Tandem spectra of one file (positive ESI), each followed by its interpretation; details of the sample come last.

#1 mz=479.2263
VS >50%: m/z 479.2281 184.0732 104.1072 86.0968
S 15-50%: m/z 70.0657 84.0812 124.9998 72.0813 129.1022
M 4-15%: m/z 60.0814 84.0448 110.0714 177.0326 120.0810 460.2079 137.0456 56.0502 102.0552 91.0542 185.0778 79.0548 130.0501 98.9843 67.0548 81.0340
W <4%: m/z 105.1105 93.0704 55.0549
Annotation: By mass alone: 120.0810 C8H10N+, 110.0714 C5H8N3+, 104.1072 C5H14NO+, 102.0552 C4H8NO2+, 91.0542 C7H7+, 86.0968 C5H12N+, 84.0812 C5H10N+, 84.0448 C4H6NO+, 72.0813 C4H10N+, 70.0657 C4H8N+, 60.0814 C3H10N+, 56.0502 C3H6N+. Often a marker: 104.1072 (choline), 84.0812 (lysine or pipecolate immonium), 70.0657 (proline immonium); isomers are possible. Formula: undetermined. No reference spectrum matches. tR 2.3 min.

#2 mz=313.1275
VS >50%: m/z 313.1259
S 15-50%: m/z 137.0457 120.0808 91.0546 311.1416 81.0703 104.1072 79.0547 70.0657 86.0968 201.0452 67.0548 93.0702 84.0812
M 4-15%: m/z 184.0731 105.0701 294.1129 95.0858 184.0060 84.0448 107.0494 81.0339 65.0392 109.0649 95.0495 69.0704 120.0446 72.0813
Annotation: By mass alone: 120.0808 C8H10N+, 109.0649 C7H9O+, 107.0494 C7H7O+, 105.0701 C8H9+, 104.1072 C5H14NO+, 95.0858 C7H11+, 95.0495 C6H7O+, 93.0702 C7H9+, 91.0546 C7H7+, 86.0968 C5H12N+, 84.0812 C5H10N+, 84.0448 C4H6NO+, 81.0703 C6H9+, 81.0339 C5H5O+, 79.0547 C6H7+, 72.0813 C4H10N+, 70.0657 C4H8N+, 69.0704 C5H9+, 67.0548 C5H7+, 65.0392 C5H5+. Often a marker: 120.0808 (phenylalanine immonium), 104.1072 (choline), 91.0546 (benzyl or tropylium); isomers are possible. Formula: undetermined. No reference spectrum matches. tR 2.3 min.

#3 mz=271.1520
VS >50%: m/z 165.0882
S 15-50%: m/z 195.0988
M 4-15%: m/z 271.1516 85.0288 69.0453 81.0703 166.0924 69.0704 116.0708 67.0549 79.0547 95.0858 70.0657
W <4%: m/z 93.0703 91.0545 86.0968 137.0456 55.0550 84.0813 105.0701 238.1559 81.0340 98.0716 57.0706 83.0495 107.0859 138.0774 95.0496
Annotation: Tentative composition C14H23O5+. This spectrum alone may not be enough to confirm it. Much of the strong signal is not assigned to this ion. tR 2.3 min.

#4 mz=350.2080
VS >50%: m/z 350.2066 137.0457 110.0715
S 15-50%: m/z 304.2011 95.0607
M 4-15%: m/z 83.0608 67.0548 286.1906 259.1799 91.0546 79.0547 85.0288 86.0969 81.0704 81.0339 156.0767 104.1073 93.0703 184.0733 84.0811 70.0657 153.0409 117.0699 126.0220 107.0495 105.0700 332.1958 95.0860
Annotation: By mass alone: 156.0767 C6H10N3O2+, 117.0699 C9H9+, 110.0715 C5H8N3+, 107.0495 C7H7O+, 105.0700 C8H9+, 104.1073 C5H14NO+, 95.0860 C7H11+, 95.0607 C5H7N2+, 93.0703 C7H9+, 91.0546 C7H7+, 86.0969 C5H12N+, 85.0288 C4H5O2+, 84.0811 C5H10N+, 83.0608 C4H7N2+, 81.0704 C6H9+, 81.0339 C5H5O+, 79.0547 C6H7+, 70.0657 C4H8N+, 67.0548 C5H7+. Often a marker: 110.0715 (histidine immonium); isomers are possible. Formula: undetermined. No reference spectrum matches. tR 2.3 min.

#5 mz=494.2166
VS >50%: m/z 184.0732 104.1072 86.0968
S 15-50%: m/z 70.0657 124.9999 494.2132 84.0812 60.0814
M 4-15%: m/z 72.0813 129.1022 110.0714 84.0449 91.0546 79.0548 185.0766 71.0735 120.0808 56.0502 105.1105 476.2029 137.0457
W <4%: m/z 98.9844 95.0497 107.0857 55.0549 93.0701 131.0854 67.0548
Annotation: By mass alone: 120.0808 C8H10N+, 110.0714 C5H8N3+, 104.1072 C5H14NO+, 91.0546 C7H7+, 86.0968 C5H12N+, 84.0812 C5H10N+, 84.0449 C4H6NO+, 79.0548 C6H7+, 72.0813 C4H10N+, 70.0657 C4H8N+, 60.0814 C3H10N+. Often a marker: 104.1072 (choline), 84.0812 (lysine or pipecolate immonium), 70.0657 (proline immonium); isomers are possible. Formula: undetermined. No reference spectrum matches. tR 2.3 min.

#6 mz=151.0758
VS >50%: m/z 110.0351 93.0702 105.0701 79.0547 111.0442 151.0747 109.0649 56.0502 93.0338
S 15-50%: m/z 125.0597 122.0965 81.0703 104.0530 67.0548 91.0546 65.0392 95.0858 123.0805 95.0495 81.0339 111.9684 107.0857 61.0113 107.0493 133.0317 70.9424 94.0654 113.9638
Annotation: Composition C9H11O2+; not identified further. tR 2.3 min.
Annotated peaks: 65.0392 C5H5+ (C4H6O2 lost); 67.0548 C5H7+ (C4H4O2 lost); 79.0547 C6H7+ (C3H4O2 lost); 81.0339 C5H5O+ (C4H6O lost); 81.0703 C6H9+ (C3H2O2 lost); 91.0546 C7H7+ (C2H4O2 lost); 93.0338 C6H5O+ (C3H6O lost); 93.0702 C7H9+ (C2H2O2 lost); 95.0495 C6H7O+ (C3H4O lost); 95.0858 C7H11+ (C2O2 lost); 105.0701 C8H9+ (CH2O2 lost); 107.0493 C7H7O+ (C2H4O lost); 107.0857 C8H11+ (CO2 lost); 109.0649 C7H9O+ (C2H2O lost); 111.0442 C6H7O2+ (C3H4 lost); 123.0805 C8H11O+ (CO lost); 125.0597 C7H9O2+ (C2H2 lost); 151.0747 C9H11O2+ (precursor)

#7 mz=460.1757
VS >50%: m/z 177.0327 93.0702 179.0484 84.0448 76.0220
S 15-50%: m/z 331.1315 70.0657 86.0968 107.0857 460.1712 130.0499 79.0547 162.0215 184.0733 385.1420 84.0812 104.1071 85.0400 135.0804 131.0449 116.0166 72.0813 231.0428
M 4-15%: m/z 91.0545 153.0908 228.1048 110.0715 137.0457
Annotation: Tentative composition C19H30N3O8S+. tR 2.3 min.
Structure candidates for C19H29N3O8S [M+H]+, most likely first: CCC=CC=CC(CC(=O)O)SCC(NC(=O)CCC(N)C(=O)O)C(=O)NCC(=O)O (in silico) (18%); none of these (82%)
Annotated peaks: 70.0657 C4H8N+; 72.0813 C4H10N+; 76.0220 C2H6NS+; 79.0547 C6H7+; 84.0448 C4H6NO+; 84.0812 C5H10N+; 85.0400 C3H5N2O+; 86.0968 C5H12N+; 91.0545 C7H7+; 93.0702 C7H9+; 104.1071 C5H14NO+; 107.0857 C8H11+; 110.0715 C5H8N3+; 116.0166 C4H6NOS+; 130.0499 C5H8NO3+; 131.0449 C4H7N2O3+; 135.0804 C9H11O+; 137.0457 C4H9O5+; 153.0908 C9H13O2+; 228.1048 C11H18NO2S+; 331.1315 C14H23N2O5S+ (C5H7NO3 lost); 385.1420 C17H25N2O6S+ (C2H5NO2 lost); 460.1712 C19H30N3O8S+ (precursor)

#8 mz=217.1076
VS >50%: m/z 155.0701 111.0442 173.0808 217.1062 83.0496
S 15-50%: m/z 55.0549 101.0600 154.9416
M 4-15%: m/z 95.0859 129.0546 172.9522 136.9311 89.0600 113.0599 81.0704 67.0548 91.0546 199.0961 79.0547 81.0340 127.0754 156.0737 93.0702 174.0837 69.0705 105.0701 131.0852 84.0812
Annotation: Ion C10H17O5+, likely [M+H]+ of C10H16O5; structure open. tR 2.3 min.
Structure candidates, most likely first: Lactone G (AA-DEG), O=C1CCCCC(=O)OCCOCCO1 as [M+H]+ (30%); bis(2-hydroxyethyl) hexanedioate, O=C(CCCCC(=O)OCCO)OCCO as [M+H-H2O]+ (14%); none of these (56%)
Annotated peaks: 55.0549 C4H7+ (C6H10O5 lost); 67.0548 C5H7+ (C5H10O5 lost); 69.0705 C5H9+ (C5H8O5 lost); 79.0547 C6H7+ (C4H10O5 lost); 81.0340 C5H5O+ (C5H12O4 lost); 81.0704 C6H9+ (C4H8O5 lost); 83.0496 C5H7O+ (C5H10O4 lost); 89.0600 C4H9O2+ (C6H8O3 lost); 91.0546 C7H7+ (C3H10O5 lost); 93.0702 C7H9+ (C3H8O5 lost); 95.0859 C7H11+ (C3H6O5 lost); 101.0600 C5H9O2+ (C5H8O3 lost); 105.0701 C8H9+ (C2H8O5 lost); 111.0442 C6H7O2+ (C4H10O3 lost); 113.0599 C6H9O2+ (C4H8O3 lost); 127.0754 C7H11O2+ (C3H6O3 lost); 129.0546 C6H9O3+ (C4H8O2 lost); 155.0701 C8H11O3+ (C2H6O2 lost); 173.0808 C8H13O4+ (C2H4O lost); 199.0961 C10H15O4+ (H2O lost); 217.1062 C10H17O5+ (precursor)

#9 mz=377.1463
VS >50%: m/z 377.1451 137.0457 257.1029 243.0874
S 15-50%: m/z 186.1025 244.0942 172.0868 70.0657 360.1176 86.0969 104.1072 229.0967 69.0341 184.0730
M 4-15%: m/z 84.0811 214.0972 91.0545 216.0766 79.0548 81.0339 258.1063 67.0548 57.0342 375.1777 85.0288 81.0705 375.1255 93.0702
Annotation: Tentatively Riboflavin, Cc1cc2nc3c(=O)[nH]c(=O)nc-3n(CC(O)C(O)C(O)CO)c2cc1C (C17H20N4O6, [M+H]+). tR 2.3 min.
Structure candidates for C17H20N4O6 [M+H]+, most likely first: Riboflavin, Cc1cc2nc3c(=O)[nH]c(=O)nc-3n(CC(O)C(O)C(O)CO)c2cc1C (61%); Cc1cc2nc3[nH]c(=O)n(CC(O)C(O)C(O)CO)c(=O)c3nc2cc1C (6%); Cc1cc(CC(O)C(O)C(O)CO)c2nc3[nH]c(=O)[nH]c(=O)c3nc2c1C (6%); Cc1ccc2nc3c(=O)[nH]c(=O)nc-3n(CC(O)C(O)C(O)CO)c2c1C (3%); none of these (24%)
Annotated peaks: 57.0342 C3H5O+; 67.0548 C5H7+; 69.0341 C4H5O+; 70.0657 C4H8N+; 79.0548 C6H7+; 81.0339 C5H5O+; 81.0705 C6H9+; 84.0811 C5H10N+; 85.0288 C4H5O2+; 86.0969 C5H12N+; 91.0545 C7H7+; 93.0702 C7H9+; 104.1072 C5H14NO+; 172.0868 C10H10N3+; 186.1025 C11H12N3+ (C6H9NO6 lost); 214.0972 C12H12N3O+ (C5H9NO5 lost); 216.0766 C11H10N3O2+ (C6H11NO4 lost); 229.0967 C13H13N2O2+ (C4H8N2O4 lost); 244.0942 C9H14N3O5+ (C8H7NO lost); 377.1451 C17H21N4O6+ (precursor)

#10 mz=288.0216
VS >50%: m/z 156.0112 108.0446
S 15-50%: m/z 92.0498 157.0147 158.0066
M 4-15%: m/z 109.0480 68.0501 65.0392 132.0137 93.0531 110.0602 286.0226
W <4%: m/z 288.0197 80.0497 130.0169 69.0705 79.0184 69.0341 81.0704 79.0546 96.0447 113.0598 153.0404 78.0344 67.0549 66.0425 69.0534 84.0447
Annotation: By mass alone: 108.0446 C6H6NO+, 68.0501 C4H6N+, 65.0392 C5H5+. Formula: undetermined. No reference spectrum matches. tR 2.3 min.

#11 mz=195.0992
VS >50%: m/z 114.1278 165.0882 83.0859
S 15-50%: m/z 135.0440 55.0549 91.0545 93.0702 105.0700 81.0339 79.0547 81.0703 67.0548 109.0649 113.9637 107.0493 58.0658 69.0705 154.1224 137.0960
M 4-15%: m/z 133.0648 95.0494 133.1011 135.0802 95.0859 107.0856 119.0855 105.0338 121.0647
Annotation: Tentative composition C9H16NaO3+. This spectrum alone may not be enough to confirm it. tR 2.3 min.
Annotated peaks: 55.0549 C4H7+ (C5H9NaO3 lost); 67.0548 C5H7+ (C4H9NaO3 lost); 69.0705 C5H9+ (C4H7NaO3 lost); 79.0547 C6H7+ (C3H9NaO3 lost); 81.0339 C5H5O+ (C4H11NaO2 lost); 81.0703 C6H9+ (C3H7NaO3 lost); 83.0859 C6H11+ (C3H5NaO3 lost); 91.0545 C7H7+ (C2H9NaO3 lost); 93.0702 C7H9+ (C2H7NaO3 lost); 95.0494 C6H7O+ (C3H9NaO2 lost); 95.0859 C7H11+ (C2H5NaO3 lost); 105.0700 C8H9+ (CH7NaO3 lost); 107.0493 C7H7O+ (C2H9NaO2 lost); 107.0856 C8H11+ (CH5NaO3 lost); 109.0649 C7H9O+ (C2H7NaO2 lost); 119.0855 C9H11+ (H5NaO3 lost); 121.0647 C8H9O+ (CH7NaO2 lost); 135.0802 C9H11O+ (H5NaO2 lost); 137.0960 C9H13O+ (H3NaO2 lost); 165.0882 C8H14NaO2+ (CH2O lost)

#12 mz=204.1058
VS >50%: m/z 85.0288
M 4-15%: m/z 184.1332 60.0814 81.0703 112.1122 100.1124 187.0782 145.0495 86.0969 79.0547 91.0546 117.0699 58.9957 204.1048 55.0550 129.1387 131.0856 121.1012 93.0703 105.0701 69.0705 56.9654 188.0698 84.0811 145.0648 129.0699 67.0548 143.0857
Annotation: Tentative composition C9H18NO2S+. This spectrum alone may not be enough to confirm it. tR 2.3 min.
Annotated peaks: 55.0550 C4H7+ (C5H11NO2S lost); 58.9957 C2H3S+ (C7H15NO2 lost); 60.0814 C3H10N+ (C6H8O2S lost); 67.0548 C5H7+ (C4H11NO2S lost); 69.0705 C5H9+ (C4H9NO2S lost); 79.0547 C6H7+ (C3H11NO2S lost); 81.0703 C6H9+ (C3H9NO2S lost); 84.0811 C5H10N+ (C4H8O2S lost); 85.0288 C4H5O2+ (C5H13NS lost); 86.0969 C5H12N+ (C4H6O2S lost); 91.0546 C7H7+ (C2H11NO2S lost); 93.0703 C7H9+ (C2H9NO2S lost); 100.1124 C6H14N+ (C3H4O2S lost); 105.0701 C8H9+ (CH9NO2S lost); 112.1122 C7H14N+ (C2H4O2S lost); 117.0699 C9H9+ (H9NO2S lost); 121.1012 C9H13+ (H5NO2S lost); 204.1048 C9H18NO2S+ (precursor)

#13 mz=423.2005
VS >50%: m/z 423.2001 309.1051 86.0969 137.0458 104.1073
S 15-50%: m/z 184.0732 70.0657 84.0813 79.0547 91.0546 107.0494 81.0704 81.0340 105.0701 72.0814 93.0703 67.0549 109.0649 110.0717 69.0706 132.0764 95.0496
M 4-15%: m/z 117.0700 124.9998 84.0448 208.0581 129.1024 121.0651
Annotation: By mass alone: 121.0651 C8H9O+, 117.0700 C9H9+, 110.0717 C5H8N3+, 109.0649 C7H9O+, 107.0494 C7H7O+, 105.0701 C8H9+, 104.1073 C5H14NO+, 95.0496 C6H7O+, 93.0703 C7H9+, 91.0546 C7H7+, 86.0969 C5H12N+, 84.0813 C5H10N+, 84.0448 C4H6NO+, 81.0704 C6H9+, 81.0340 C5H5O+, 79.0547 C6H7+, 72.0814 C4H10N+, 70.0657 C4H8N+, 69.0706 C5H9+, 67.0549 C5H7+. Often a marker: 110.0717 (histidine immonium), 104.1073 (choline), 91.0546 (benzyl or tropylium); isomers are possible. Formula: undetermined. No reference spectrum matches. tR 2.3 min.

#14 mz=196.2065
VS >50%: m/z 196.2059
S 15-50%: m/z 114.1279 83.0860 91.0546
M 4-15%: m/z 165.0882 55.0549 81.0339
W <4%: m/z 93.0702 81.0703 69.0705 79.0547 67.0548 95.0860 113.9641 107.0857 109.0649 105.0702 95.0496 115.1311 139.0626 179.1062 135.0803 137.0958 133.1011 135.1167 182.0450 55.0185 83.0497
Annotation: Ion C13H26N+, likely [M+H]+ of C13H25N; structure open. tR 2.3 min.
Structure candidates for C13H25N [M+H]+, most likely first: N,N-Dicyclohexylmethylamine, CN(C1CCCCC1)C1CCCCC1 (15%); none of these (85%)
Annotated peaks: 55.0549 C4H7+ (C9H19N lost); 67.0548 C5H7+ (C8H19N lost); 69.0705 C5H9+ (C8H17N lost); 79.0547 C6H7+ (C7H19N lost); 81.0703 C6H9+ (C7H17N lost); 83.0860 C6H11+ (C7H15N lost); 93.0702 C7H9+ (C6H17N lost); 95.0860 C7H11+ (C6H15N lost); 107.0857 C8H11+ (C5H15N lost); 114.1279 C7H16N+ (C6H10 lost); 196.2059 C13H26N+ (precursor)

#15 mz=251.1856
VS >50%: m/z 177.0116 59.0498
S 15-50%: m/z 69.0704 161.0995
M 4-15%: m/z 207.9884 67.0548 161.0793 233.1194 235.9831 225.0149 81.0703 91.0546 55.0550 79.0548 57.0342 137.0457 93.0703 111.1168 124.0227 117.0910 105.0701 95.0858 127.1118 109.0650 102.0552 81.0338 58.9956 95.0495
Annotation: Composition C12H27O5+; not identified further. A better scan would help confirm this. Much of the strong signal is not assigned to this ion. tR 2.3 min.

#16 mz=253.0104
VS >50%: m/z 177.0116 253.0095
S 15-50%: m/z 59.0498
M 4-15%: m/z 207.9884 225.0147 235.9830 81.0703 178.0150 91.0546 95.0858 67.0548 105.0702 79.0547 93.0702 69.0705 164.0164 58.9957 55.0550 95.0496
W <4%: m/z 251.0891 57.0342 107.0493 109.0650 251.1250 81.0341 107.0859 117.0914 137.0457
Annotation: Tentatively Oc1ccc2nc(C3=NC(O)CS3)sc2c1 (C10H8N2O2S2, [M+H]+). tR 2.3 min.
Structure candidates for C10H8N2O2S2 [M+H]+, most likely first: Oc1ccc2nc(C3=NC(O)CS3)sc2c1 (56%); none of these (44%)
Annotated peaks: 58.9957 C2H3S+ (C8H6N2O2S lost); 79.0547 C6H7+ (C4H2N2O2S2 lost); 91.0546 C7H7+ (C3H2N2O2S2 lost); 93.0702 C7H9+ (C3N2O2S2 lost); 95.0496 C6H7O+ (C4H2N2OS2 lost); 105.0702 C8H9+ (C2N2O2S2 lost); 164.0164 C8H6NOS+ (C2H3NOS lost); 177.0116 C8H5N2OS+ (C2H4OS lost); 207.9884 C9H6NOS2+ (CH3NO lost); 225.0147 C9H9N2OS2+ (CO lost); 235.9830 C10H6NO2S2+ (NH3 lost); 253.0095 C10H9N2O2S2+ (precursor)

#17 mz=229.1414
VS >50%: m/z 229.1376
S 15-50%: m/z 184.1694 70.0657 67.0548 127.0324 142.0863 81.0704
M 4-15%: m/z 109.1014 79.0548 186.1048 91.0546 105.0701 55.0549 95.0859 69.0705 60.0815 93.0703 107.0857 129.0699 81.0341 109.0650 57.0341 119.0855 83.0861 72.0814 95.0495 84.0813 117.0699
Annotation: By mass alone: 84.0813 C5H10N+, 72.0814 C4H10N+, 70.0657 C4H8N+, 60.0815 C3H10N+. Often a marker: 84.0813 (lysine or pipecolate immonium), 70.0657 (proline immonium); isomers are possible. Formula: undetermined. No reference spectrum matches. tR 2.3 min.

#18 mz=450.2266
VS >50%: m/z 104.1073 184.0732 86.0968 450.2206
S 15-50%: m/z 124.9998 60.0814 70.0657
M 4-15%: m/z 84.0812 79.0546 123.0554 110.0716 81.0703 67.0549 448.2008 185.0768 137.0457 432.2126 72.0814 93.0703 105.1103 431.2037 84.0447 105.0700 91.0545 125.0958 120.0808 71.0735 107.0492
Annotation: By mass alone: 110.0716 C5H8N3+, 105.0700 C8H9+, 104.1073 C5H14NO+, 93.0703 C7H9+, 91.0545 C7H7+, 86.0968 C5H12N+, 84.0812 C5H10N+, 84.0447 C4H6NO+, 81.0703 C6H9+, 79.0546 C6H7+, 72.0814 C4H10N+, 70.0657 C4H8N+, 67.0549 C5H7+, 60.0814 C3H10N+. Often a marker: 104.1073 (choline), 70.0657 (proline immonium); isomers are possible. Formula: undetermined. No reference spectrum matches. tR 2.3 min.

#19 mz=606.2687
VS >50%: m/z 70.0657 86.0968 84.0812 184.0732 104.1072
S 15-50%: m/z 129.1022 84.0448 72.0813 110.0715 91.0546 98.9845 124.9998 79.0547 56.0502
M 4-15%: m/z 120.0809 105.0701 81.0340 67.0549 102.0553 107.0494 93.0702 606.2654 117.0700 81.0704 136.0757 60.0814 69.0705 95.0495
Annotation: By mass alone: 120.0809 C8H10N+, 117.0700 C9H9+, 110.0715 C5H8N3+, 107.0494 C7H7O+, 105.0701 C8H9+, 104.1072 C5H14NO+, 102.0553 C4H8NO2+, 95.0495 C6H7O+, 93.0702 C7H9+, 91.0546 C7H7+, 86.0968 C5H12N+, 84.0812 C5H10N+, 84.0448 C4H6NO+, 81.0704 C6H9+, 81.0340 C5H5O+, 79.0547 C6H7+, 72.0813 C4H10N+, 70.0657 C4H8N+, 69.0705 C5H9+, 67.0549 C5H7+, 60.0814 C3H10N+, 56.0502 C3H6N+. Often a marker: 110.0715 (histidine immonium), 104.1072 (choline), 91.0546 (benzyl or tropylium); isomers are possible. Formula: undetermined. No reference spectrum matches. tR 2.3 min.

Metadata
Source: Mus musculus
Acquired on: Q Exactive
Treatment: carnitine
Method: C8 column, positive mode, Q Exactive
Latitude and longitude as deposited: 35.19 N, 97.44 W
Extract: methanol-water (1:1)
Material: heart slices
Title: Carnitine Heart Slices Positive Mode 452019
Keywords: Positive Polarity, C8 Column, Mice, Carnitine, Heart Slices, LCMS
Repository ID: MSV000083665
